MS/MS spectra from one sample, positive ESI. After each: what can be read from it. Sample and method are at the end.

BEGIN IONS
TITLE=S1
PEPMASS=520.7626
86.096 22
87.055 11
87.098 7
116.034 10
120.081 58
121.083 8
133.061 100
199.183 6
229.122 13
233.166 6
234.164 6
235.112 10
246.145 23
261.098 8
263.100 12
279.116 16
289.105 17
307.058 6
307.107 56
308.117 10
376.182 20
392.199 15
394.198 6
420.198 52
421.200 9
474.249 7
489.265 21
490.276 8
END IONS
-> Small ions: 87.055 C3H7N2O+, 86.096 C5H12N+. Commonly read as 86.096 (leucine or isoleucine immonium), though other structures fit. Retention time: 293 s.

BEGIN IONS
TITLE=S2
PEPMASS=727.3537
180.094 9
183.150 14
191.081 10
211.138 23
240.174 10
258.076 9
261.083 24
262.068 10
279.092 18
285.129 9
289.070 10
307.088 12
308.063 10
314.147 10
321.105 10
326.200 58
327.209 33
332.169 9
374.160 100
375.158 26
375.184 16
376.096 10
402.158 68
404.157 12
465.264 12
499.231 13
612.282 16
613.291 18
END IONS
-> Unknown. Retention time: 294 s.

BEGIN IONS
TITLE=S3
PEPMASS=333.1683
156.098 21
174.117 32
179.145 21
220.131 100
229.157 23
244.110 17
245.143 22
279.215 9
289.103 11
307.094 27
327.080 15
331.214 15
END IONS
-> Best ion formula, uncertain: C17H26NaO5+. Another ion of the same compound would help confirm this. Retention time: 294 s.

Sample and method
Source: Staphylococcus epidermidis
MS platform: maXis
Study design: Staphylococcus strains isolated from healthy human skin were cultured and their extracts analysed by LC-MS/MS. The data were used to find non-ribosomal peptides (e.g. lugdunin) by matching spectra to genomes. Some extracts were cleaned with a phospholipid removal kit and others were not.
Sample: material: bacterial culture supernatant extract; medium: Tryptic Soy Broth; extract: methanol; setting: healthy human skin isolate
Data set: Staphylococcus healthy skin isolates
